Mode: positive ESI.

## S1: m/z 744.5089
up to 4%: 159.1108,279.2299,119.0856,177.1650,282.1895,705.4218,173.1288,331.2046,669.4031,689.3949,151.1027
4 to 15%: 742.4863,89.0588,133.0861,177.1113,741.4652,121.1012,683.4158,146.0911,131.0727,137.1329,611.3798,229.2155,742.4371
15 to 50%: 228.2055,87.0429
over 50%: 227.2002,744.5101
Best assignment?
Tentatively CCCCCCCCCCCC(=O)OCCOCCOCCOCCOCCOCCOCCOCCOCCOCCOCCOC(C)=O or a related isomer (C36H70O14, [M+NH4]+). Likely class: Fatty Acyls. Estimated probability 0.67. RT = 6.8 min.
Peak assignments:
  m/z 744.5101 precursor
  m/z 229.2155 C14H29O2+
  m/z 227.2002 C14H27O2+
  m/z 177.1113 C8H17O4+
  m/z 137.1329 C10H17+
  m/z 133.0861 C6H13O3+
  m/z 121.1012 C9H13+
  m/z 89.0588 C4H9O2+
  m/z 87.0429 C4H7O2+
Candidates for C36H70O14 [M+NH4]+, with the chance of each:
  CCCCCCCCCCCC(=O)OCCOCCOCCOCCOCCOCCOCCOCCOCCOCCOCCOC(C)=O 67%
  other 33%

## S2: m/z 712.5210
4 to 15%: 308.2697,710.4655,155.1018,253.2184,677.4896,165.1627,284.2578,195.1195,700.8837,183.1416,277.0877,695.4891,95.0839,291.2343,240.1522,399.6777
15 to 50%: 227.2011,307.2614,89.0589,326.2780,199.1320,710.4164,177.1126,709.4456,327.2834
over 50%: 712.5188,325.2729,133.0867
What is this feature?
C36H74NO12+; most likely C36H70O12 as [M+NH4]+. No structure assigned. This scan alone may not settle the call. Estimated probability 0.72. RT = 6.8 min.
Peak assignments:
  m/z 712.5188 precursor
  m/z 325.2729 C20H37O3+
  m/z 307.2614 C20H35O2+
  m/z 284.2578 C17H34NO2+
  m/z 199.1320 C11H19O3+
  m/z 177.1126 C8H17O4+
  m/z 165.1627 C12H21+
  m/z 89.0589 C4H9O2+

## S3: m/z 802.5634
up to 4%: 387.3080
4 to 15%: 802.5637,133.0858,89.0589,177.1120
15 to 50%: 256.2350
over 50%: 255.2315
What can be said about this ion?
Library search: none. No formula scored well. By mass alone: 133.0858 C6H13O3+, 89.0589 C4H9O2+. RT = 6.9 min

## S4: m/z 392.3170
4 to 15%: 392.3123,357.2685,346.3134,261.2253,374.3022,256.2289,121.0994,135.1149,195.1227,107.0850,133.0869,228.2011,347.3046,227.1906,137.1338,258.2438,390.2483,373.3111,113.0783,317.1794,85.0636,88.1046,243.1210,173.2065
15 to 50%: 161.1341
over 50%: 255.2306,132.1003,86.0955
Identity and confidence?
C24H42NO3+; most likely C24H41NO3 as [M+H]+. No structure assigned. RT = 7.0 min

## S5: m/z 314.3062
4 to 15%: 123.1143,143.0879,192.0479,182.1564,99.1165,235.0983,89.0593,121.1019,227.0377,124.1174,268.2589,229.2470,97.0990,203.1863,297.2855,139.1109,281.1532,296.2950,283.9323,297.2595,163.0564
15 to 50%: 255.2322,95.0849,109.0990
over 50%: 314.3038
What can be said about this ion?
The ion is C19H40NO2+. This scan alone may not settle the call. RT = 7.1 min

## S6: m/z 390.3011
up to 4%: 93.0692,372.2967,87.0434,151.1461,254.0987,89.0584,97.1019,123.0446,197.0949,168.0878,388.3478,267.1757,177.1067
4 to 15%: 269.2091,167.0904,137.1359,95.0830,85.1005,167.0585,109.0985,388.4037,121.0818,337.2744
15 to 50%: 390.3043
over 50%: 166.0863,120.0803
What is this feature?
Likely Phe-C15:0, CCCCCCCCCCCCCCC(=O)NC(Cc1ccccc1)C(=O)O or a close isomer (C24H39NO3, [M+H]+). Likely class: Carboxylic acids and derivatives. Estimated probability 0.81. RT = 7.2 min.
Peak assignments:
  m/z 166.0863 C9H12NO2+
  m/z 120.0803 C8H10N+
  m/z 85.1005 C6H13+
Candidates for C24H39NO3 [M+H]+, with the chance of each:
  Phe-C15:0, CCCCCCCCCCCCCCC(=O)NC(Cc1ccccc1)C(=O)O 81%
  other 19%

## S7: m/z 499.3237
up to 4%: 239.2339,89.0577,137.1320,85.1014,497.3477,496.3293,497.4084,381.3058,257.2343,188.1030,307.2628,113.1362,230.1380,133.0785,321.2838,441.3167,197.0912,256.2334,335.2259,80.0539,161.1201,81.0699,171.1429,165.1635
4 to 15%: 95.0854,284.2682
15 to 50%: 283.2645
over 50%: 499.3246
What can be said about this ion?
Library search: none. No formula scored well. By mass alone: 137.1320 C10H17+, 95.0854 C7H11+, 85.1014 C6H13+. RT = 7.5 min

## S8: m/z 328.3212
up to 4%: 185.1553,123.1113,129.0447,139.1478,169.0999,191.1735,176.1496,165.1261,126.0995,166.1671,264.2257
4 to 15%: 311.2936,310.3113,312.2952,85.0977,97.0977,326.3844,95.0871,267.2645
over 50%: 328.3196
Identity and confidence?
The ion is C20H42NO2+. RT = 7.5 min

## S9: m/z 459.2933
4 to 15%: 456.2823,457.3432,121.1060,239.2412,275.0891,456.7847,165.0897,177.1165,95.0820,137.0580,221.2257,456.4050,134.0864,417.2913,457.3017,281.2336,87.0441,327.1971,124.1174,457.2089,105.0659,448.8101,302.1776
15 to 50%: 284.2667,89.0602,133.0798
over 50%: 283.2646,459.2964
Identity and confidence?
Tentative composition C24H43O8+. This scan alone may not settle the call. RT = 7.5 min

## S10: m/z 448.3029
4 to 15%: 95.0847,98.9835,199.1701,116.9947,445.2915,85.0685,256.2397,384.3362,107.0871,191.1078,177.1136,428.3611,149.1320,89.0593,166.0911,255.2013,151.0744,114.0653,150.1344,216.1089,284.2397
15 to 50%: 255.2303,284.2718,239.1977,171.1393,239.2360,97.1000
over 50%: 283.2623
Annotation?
Tentative composition C24H43NNaO5+. This ion alone may not settle the call. Estimated probability 0.89. RT = 7.5 min.
Peak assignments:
  m/z 283.2623 C18H35O2+
  m/z 255.2303 C16H31O2+
  m/z 239.2360 C16H31O+
  m/z 239.1977 C13H28NaO2+
  m/z 151.0744 C9H11O2+
  m/z 149.1320 C11H17+
  m/z 97.1000 C7H13+
  m/z 95.0847 C7H11+

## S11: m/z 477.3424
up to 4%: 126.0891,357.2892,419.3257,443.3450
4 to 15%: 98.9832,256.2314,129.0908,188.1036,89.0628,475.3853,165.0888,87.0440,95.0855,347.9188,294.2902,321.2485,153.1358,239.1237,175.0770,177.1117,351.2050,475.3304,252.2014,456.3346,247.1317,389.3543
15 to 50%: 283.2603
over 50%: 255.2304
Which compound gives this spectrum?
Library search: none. No formula scored well. By mass alone: 129.0908 C7H13O2+, 95.0855 C7H11+, 87.0440 C4H7O2+. RT = 7.5 min

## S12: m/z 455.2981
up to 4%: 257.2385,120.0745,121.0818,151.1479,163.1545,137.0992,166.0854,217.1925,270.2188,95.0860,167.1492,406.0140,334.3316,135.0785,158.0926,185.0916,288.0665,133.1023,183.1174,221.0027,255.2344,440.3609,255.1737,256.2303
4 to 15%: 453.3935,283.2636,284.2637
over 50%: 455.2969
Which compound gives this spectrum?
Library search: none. No formula scored well. By mass alone: 163.1545 C6H19N4O+, 151.1479 C11H19+, 95.0860 C7H11+. RT = 7.5 min

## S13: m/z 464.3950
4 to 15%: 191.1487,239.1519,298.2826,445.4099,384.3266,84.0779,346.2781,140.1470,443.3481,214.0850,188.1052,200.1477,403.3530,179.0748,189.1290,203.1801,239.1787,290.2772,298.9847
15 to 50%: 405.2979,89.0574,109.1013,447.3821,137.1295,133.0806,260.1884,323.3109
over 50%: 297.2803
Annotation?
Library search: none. No formula scored well. By mass alone: 109.1013 C8H13+. RT = 8.0 min

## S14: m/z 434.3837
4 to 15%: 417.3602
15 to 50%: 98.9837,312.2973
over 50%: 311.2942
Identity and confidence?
The ion is C24H52NO5+. Much of the strong signal is not assigned to this ion. RT = 8.3 min

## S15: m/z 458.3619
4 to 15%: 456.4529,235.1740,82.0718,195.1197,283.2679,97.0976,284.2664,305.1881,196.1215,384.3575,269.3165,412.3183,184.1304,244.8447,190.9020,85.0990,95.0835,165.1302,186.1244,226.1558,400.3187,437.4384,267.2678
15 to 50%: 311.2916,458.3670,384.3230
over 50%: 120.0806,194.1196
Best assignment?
Probably FA 20:1 amide of phenylalanine, C29H47NO3, as [M+H]+. RT = 8.4 min

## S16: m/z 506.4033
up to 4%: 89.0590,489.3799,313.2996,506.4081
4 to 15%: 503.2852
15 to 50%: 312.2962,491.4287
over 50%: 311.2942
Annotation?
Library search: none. Formula candidates: C27H56NO7+ 0.37. RT = 8.6 min

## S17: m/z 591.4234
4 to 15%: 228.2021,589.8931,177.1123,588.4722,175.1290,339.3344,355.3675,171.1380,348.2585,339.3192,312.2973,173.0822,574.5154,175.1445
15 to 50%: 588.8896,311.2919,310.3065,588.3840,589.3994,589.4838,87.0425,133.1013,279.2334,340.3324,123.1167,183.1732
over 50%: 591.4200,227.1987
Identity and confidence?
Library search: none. No formula scored well. By mass alone: 171.1380 C10H19O2+, 133.1013 C10H13+, 123.1167 C9H15+. RT = 8.7 min

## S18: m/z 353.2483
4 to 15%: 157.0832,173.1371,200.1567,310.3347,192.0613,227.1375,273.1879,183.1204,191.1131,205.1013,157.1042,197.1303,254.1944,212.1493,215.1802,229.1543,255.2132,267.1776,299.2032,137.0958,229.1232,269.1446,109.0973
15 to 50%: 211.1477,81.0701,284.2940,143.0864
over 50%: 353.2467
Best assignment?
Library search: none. No formula scored well. By mass alone: 137.0958 C9H13O+, 81.0701 C6H9+. RT = 8.8 min

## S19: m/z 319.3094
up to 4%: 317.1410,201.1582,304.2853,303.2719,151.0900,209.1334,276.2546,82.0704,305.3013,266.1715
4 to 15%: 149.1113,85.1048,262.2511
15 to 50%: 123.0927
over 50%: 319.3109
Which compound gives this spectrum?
Tentative composition C21H39N2+. This scan alone may not settle the call. RT = 9.0 min

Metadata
Organism or sample type: Homo sapiens
MS platform: maXis
Study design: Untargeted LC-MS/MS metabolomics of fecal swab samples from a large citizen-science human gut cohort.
Material: feces
Extract: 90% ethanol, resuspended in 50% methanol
Project: AmericanGut3K dataset
Repository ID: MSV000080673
